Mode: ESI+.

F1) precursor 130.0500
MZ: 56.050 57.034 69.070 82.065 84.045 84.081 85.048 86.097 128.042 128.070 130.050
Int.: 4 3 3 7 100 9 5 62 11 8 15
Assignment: [M+H]+ of C5H7NO3; probably Pyroglutamic acid, O=C1CCC(C(=O)O)N1 or a near isomer. Likely class: Carboxylic acids and derivatives. Elutes at 6.0 min.
Peak assignments: m/z 56.050 C3H6N+ loss of C2H2O3; m/z 84.045 C4H6NO+ loss of CH2O2; m/z 130.050 C5H8NO3+ (precursor)
Ranked candidates for C5H7NO3 [M+H]+: Pyroglutamic acid, O=C1CCC(C(=O)O)N1 0.20; 4-hydroxy-2,3-dihydro-1H-pyrrole-2-carboxylic acid, O=C(O)C1CC(O)=CN1 0.03; not listed 0.77

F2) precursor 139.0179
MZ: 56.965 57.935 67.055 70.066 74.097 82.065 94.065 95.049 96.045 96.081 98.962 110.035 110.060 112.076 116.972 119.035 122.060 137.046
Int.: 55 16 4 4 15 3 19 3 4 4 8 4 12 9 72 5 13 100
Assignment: Reads as inorganic or metal-containing ion. This scan alone may not settle the call. Elutes at 6.0 min.

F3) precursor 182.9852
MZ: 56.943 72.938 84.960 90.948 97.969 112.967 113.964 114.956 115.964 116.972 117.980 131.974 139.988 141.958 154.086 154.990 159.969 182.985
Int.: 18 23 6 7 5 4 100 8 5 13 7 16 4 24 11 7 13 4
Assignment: Reads as inorganic or metal-containing ion. Elutes at 6.0 min.

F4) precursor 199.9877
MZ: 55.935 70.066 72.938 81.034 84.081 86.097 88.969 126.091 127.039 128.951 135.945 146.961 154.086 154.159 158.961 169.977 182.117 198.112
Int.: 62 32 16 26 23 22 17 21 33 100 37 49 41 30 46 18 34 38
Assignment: Reads as inorganic or metal-containing ion. This scan alone may not settle the call. Elutes at 6.0 min.

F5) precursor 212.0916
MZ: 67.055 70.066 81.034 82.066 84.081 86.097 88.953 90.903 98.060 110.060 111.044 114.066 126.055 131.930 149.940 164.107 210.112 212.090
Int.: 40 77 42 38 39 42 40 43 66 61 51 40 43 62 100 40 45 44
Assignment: Best ion formula, uncertain: C10H14NO4+. Elutes at 6.0 min.
Peak assignments: m/z 67.055 C5H7+ loss of C5H7NO4; m/z 70.066 C4H8N+ loss of C6H6O4; m/z 81.034 C5H5O+ loss of C5H9NO3; m/z 82.066 C5H8N+ loss of C5H6O4; m/z 84.081 C5H10N+ loss of C5H4O4; m/z 98.060 C5H8NO+ loss of C5H6O3; m/z 110.060 C6H8NO+ loss of C4H6O3; m/z 111.044 C6H7O2+ loss of C4H7NO2; m/z 126.055 C6H8NO2+ loss of C4H6O2; m/z 212.090 C10H14NO4+ (precursor)
Ranked candidates for C10H13NO4 [M+H]+: Farinomalein, CC(C)C1=CC(=O)N(CCC(=O)O)C1=O 0.16; 2,2-dimethyl-5-pyrrolidin-2-ylidene-1,3-dioxane-4,6-dione, CC1(C)OC(=O)C(=C2CCCN2)C(=O)O1 0.04; not listed 0.80

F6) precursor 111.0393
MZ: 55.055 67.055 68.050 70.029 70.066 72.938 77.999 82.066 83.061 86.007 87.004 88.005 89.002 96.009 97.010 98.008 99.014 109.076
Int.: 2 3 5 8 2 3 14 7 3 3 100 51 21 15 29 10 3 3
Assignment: Formula: undetermined. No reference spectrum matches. Elutes at 6.0 min.

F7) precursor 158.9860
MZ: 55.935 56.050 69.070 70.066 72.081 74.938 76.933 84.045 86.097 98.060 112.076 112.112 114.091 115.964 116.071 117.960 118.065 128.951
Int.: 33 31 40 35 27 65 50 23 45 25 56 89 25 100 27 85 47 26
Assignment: Reads as inorganic or metal-containing ion. This scan alone may not settle the call. Elutes at 6.0 min.

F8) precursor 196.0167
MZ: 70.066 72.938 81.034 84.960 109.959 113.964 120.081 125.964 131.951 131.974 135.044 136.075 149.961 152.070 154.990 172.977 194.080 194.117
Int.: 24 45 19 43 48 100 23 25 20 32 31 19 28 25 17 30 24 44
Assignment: Reads as inorganic or metal-containing ion. Elutes at 6.0 min.

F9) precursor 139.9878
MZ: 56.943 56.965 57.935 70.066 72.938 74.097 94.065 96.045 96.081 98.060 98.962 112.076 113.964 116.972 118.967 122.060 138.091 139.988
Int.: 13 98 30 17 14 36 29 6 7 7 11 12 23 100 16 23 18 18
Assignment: Reads as inorganic or metal-containing ion. Elutes at 6.0 min.

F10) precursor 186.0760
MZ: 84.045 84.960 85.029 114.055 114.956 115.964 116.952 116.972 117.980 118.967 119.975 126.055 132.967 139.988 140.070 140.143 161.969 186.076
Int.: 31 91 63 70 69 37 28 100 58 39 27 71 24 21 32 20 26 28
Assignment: The ion is C8H12NO4+. Another ion of the same compound would help confirm this. Much of the strong signal is not assigned to this ion. Elutes at 6.1 min.

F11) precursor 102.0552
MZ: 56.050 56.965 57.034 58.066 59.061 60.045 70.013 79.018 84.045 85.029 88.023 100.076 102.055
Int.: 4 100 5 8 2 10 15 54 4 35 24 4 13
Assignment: Best ion formula, uncertain: C4H8NO2+. Much of the strong signal is not assigned to this ion. Elutes at 6.1 min.

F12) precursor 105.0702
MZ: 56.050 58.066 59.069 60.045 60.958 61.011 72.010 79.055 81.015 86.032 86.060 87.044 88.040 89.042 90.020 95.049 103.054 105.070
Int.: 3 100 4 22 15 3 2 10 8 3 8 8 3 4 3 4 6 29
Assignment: Best ion formula, uncertain: C8H9+. Possibly formed in the source. Much of the strong signal is not assigned to this ion. Elutes at 6.1 min.

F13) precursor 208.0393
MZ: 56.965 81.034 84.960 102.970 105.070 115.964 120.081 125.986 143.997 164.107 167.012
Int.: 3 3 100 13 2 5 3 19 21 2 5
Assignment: Likely calcium adduct ion: CaC7H10N3O2+. Elutes at 6.1 min.

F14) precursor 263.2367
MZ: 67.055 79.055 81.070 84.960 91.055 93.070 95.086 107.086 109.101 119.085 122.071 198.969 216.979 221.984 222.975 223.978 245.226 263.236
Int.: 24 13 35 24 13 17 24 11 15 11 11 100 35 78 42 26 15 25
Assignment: The ion is C18H31O+. Much of the strong signal is not assigned to this ion. Elutes at 6.1 min.

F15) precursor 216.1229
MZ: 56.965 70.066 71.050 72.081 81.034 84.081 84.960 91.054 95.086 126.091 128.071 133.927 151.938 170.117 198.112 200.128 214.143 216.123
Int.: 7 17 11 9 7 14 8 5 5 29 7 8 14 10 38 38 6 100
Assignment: The ion is C10H18NO4+. Elutes at 6.1 min.
Peak assignments: m/z 70.066 C4H8N+ loss of C6H10O4; m/z 71.050 C4H7O+ loss of C6H11NO3; m/z 72.081 C4H10N+ loss of C6H8O4; m/z 81.034 C5H5O+ loss of C5H13NO3; m/z 84.081 C5H10N+ loss of C5H8O4; m/z 91.054 C7H7+ loss of C3H11NO4; m/z 95.086 C7H11+ loss of C3H7NO4; m/z 126.091 C7H12NO+ loss of C3H6O3; m/z 128.071 C6H10NO2+ loss of C4H8O2; m/z 170.117 C9H16NO2+ loss of CH2O2; m/z 198.112 C10H16NO3+ loss of H2O; m/z 216.123 C10H18NO4+ (precursor)

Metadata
Sample origin: Mus musculus
Mass spectrometer: Q Exactive Plus
Preparation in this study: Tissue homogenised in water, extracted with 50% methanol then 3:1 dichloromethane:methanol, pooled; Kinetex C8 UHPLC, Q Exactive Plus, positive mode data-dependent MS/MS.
Sample: material: liver; time: 17 days after infection; method: C8 column, positive mode, Q Exactive Plus; treatment: infected, vehicle (water); strain: C3H/HeJ; health: acute Chagas disease
Study: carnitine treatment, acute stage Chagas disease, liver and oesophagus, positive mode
